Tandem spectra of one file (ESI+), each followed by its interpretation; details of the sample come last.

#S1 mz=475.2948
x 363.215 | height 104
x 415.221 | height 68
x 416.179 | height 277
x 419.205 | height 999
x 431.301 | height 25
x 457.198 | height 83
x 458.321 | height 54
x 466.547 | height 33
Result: Ion formula probably C28H44O4P+. A better scan would help confirm this. Much of the strong signal is not assigned to this ion. Observed at 97 s.

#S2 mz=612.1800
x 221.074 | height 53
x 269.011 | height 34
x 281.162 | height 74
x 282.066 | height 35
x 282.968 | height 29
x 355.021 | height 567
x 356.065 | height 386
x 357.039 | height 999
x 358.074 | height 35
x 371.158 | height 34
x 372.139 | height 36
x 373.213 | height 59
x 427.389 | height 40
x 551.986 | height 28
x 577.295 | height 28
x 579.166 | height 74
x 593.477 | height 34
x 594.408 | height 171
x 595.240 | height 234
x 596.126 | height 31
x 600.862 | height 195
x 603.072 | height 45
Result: Reads as siloxane background ion. A better scan would help confirm this. Confidence 0.93. Observed at 100 s.

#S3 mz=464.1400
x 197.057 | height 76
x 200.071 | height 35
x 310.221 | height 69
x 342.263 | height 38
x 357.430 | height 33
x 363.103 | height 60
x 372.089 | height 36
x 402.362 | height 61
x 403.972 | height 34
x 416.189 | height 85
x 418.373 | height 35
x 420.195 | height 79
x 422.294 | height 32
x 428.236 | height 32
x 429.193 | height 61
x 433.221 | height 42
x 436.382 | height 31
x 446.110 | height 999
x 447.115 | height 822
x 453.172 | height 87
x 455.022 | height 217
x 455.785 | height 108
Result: Losses from the precursor: NH3 to 447.115. Observed at 103 s.

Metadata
Species: Homo sapiens
MS platform: LTQ Orbitrap Velos
Preparation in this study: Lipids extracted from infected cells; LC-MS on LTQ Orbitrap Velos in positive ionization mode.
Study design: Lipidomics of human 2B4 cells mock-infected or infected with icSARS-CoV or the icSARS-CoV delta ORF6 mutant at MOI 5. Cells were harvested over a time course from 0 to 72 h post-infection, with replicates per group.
Run details: time: 0 h post-infection; dose: MOI 5; strain: 2B4; treatment: icSARS-CoV delta ORF6 mutant infection; method: lipidomics, positive ionization, LTQ Orbitrap Velos; material: cells
Study: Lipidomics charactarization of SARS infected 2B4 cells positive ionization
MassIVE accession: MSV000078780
